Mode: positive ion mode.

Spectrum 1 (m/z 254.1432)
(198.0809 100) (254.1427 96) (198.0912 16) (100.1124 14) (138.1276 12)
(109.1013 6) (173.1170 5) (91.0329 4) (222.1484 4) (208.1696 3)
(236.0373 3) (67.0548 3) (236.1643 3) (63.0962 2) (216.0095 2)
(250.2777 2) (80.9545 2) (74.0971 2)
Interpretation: Likely Irgarol, CSc1nc(NC2CC2)nc(NC(C)(C)C)n1 (C11H19N5S, [M+H]+). Retention 470 s.
Candidates for C11H19N5S [M+H]+, with the chance of each: 0.89 Irgarol, CSc1nc(NC2CC2)nc(NC(C)(C)C)n1 | 0.11 none of these
Peak assignments: 100.1124 C6H14N+ | 109.1013 C8H13+ | 138.1276 C9H16N+ | 198.0809 C7H12N5S+ (piece *Nc1nc(NC2CC2)nc(SC)n1) | 254.1427 C11H20N5S+ precursor

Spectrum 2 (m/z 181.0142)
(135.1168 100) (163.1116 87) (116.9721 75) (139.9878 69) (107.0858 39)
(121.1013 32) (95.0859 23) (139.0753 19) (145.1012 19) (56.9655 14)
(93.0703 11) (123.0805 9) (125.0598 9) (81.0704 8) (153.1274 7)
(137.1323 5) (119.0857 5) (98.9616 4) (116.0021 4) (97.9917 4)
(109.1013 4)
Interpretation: Reads as inorganic or metal-containing ion. This scan alone may not settle the call. Retention 471 s.

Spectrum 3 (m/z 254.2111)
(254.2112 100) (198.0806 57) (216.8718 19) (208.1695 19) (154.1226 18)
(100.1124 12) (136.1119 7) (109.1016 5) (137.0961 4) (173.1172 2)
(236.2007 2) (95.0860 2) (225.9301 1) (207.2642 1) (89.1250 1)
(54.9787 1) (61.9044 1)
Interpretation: Best ion formula, uncertain: C15H28NO2+. Retention 474 s.

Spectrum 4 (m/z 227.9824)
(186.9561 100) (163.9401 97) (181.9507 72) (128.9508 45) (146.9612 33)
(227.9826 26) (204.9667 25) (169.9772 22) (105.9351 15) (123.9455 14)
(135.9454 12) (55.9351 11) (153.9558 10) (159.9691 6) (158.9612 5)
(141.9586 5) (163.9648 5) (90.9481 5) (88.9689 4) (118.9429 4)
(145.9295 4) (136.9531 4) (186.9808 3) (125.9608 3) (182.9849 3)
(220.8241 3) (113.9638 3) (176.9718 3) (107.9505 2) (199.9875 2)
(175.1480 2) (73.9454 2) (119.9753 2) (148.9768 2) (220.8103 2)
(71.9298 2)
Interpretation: Reads as inorganic or metal-containing ion. Retention 475 s.

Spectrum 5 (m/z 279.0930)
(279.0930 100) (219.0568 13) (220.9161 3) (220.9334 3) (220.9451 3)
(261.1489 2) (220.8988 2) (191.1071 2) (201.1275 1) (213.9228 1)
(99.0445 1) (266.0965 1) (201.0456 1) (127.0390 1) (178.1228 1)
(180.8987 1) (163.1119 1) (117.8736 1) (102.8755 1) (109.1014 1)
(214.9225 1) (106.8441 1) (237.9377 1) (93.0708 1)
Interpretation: Best ion formula, uncertain: C18H16OP+. This scan alone may not settle the call. Retention 476 s.

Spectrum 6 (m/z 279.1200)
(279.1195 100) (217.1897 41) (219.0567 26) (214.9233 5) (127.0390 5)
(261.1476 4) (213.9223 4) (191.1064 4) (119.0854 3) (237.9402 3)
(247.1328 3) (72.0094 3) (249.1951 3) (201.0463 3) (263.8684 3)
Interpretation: The ion is C13H20NaO5+. Another ion of the same compound would help confirm this. Retention 476 s.

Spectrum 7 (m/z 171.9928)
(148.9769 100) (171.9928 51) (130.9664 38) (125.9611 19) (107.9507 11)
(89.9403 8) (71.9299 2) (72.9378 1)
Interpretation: Reads as inorganic or metal-containing ion. Retention 479 s.

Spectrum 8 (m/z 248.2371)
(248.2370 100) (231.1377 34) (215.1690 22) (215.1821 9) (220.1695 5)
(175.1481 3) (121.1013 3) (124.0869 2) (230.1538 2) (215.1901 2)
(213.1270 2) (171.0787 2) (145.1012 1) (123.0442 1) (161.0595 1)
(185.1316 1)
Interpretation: Low-mass fragments fit 121.1013 C9H13+. No confident formula. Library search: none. Retention 479 s.

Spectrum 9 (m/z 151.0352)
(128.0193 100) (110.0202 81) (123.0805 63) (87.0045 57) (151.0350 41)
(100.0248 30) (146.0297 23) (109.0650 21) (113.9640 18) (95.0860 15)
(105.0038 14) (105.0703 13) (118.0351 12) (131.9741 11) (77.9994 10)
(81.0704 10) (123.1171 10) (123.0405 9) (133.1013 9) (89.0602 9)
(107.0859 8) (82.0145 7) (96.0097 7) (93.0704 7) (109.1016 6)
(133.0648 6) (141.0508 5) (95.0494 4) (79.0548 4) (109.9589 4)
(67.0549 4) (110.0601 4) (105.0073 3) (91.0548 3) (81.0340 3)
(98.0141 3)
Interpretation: No confident formula. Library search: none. Retention 481 s.

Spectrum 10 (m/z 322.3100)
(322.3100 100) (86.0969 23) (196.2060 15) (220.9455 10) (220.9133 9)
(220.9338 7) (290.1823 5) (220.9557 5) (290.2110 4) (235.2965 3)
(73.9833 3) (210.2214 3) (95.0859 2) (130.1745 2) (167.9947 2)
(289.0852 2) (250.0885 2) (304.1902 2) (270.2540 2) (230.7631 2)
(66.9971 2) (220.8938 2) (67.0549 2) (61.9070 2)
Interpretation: Best ion formula, uncertain: C21H40NO+. Retention 482 s.

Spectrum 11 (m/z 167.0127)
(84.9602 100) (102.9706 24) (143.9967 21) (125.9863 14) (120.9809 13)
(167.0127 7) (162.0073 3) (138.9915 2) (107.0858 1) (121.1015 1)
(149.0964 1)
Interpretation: Reads as inorganic or metal-containing ion. Retention 484 s.

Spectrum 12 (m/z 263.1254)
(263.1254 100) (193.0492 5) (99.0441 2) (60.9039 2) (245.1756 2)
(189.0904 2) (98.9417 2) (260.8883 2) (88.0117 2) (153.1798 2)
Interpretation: Best ion formula, uncertain: C13H20NaO4+. Another ion of the same compound would help confirm this. Retention 485 s.

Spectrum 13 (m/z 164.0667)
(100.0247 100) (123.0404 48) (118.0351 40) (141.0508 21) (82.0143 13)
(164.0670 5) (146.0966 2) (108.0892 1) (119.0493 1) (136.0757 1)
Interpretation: Probably not a sample metabolite as such: magnesium adduct ion, MgC6H10N3O+. Retention 488 s.

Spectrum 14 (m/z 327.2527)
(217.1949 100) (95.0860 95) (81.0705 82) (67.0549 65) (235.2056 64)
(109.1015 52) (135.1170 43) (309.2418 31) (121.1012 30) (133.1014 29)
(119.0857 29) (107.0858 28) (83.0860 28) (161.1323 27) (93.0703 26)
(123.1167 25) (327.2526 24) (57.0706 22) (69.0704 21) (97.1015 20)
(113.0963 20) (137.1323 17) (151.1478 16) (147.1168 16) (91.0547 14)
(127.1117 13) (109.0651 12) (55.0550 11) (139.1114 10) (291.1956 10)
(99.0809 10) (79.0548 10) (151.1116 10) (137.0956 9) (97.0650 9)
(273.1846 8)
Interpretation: A weak lead: MG 16:2, C19H34O4, [M+H]+. Retention 490 s.
Peak assignments: 55.0550 C4H7+ | 57.0706 C4H9+ | 67.0549 C5H7+ | 69.0704 C5H9+ | 79.0548 C6H7+ | 81.0705 C6H9+ | 83.0860 C6H11+ | 91.0547 C7H7+ | 93.0703 C7H9+ | 95.0860 C7H11+ | 97.0650 C6H9O+ | 97.1015 C7H13+ | 99.0809 C6H11O+ | 107.0858 C8H11+ | 109.0651 C7H9O+ | 109.1015 C8H13+ | 113.0963 C7H13O+ | 119.0857 C9H11+ | 121.1012 C9H13+ | 123.1167 C9H15+ | 127.1117 C8H15O+ | 133.1014 C10H13+ | 135.1170 C10H15+ | 137.0956 C9H13O+ | 137.1323 C10H17+ | 139.1114 C9H15O+ | 147.1168 C11H15+ | 151.1116 C10H15O+ | 151.1478 C11H19+ | 161.1323 C12H17+ | 217.1949 C16H25+ | 235.2056 C16H27O+ | 327.2526 C19H35O4+ precursor

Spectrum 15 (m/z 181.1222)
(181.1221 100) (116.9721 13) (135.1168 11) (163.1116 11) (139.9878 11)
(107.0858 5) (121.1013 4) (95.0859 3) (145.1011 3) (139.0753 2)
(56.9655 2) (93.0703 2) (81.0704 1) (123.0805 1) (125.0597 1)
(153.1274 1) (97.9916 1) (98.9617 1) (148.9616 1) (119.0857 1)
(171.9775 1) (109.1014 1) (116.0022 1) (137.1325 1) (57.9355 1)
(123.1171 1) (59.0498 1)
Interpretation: [M+H]+ of C11H16O2; best candidate, uncertain: Dihydroactinidiolide, CC1(C)CCCC2(C)OC(=O)C=C12. Retention 490 s.
Candidates for C11H16O2 [M+H]+, with the chance of each: 0.67 Dihydroactinidiolide, CC1(C)CCCC2(C)OC(=O)C=C12 | 0.33 none of these
Peak assignments: 59.0498 C3H7O+ | 81.0704 C6H9+ | 93.0703 C7H9+ | 95.0859 C7H11+ | 107.0858 C8H11+ | 109.1014 C8H13+ | 119.0857 C9H11+ | 121.1013 C9H13+ | 123.0805 C8H11O+ | 123.1171 C9H15+ | 125.0597 C7H9O2+ | 135.1168 C10H15+ | 137.1325 C10H17+ | 139.0753 C8H11O2+ | 145.1011 C11H13+ | 153.1274 C10H17O+ | 163.1116 C11H15O+ | 181.1221 C11H17O2+ precursor

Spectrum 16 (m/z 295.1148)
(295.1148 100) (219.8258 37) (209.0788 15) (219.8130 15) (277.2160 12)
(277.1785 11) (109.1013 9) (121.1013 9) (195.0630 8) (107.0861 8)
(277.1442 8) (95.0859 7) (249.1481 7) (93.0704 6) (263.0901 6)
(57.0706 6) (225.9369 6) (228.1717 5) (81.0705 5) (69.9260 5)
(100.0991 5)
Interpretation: Best ion formula, uncertain: C13H20NaO6+. Another ion of the same compound would help confirm this. Retention 491 s.

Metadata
Source given for the study: environmental samples
Study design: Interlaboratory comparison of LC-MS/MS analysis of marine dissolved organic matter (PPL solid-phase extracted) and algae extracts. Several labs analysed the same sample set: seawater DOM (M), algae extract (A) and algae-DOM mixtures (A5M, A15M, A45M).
Sample: extract: PPL solid-phase extraction; material: algae extract; method: laboratory 8
Project: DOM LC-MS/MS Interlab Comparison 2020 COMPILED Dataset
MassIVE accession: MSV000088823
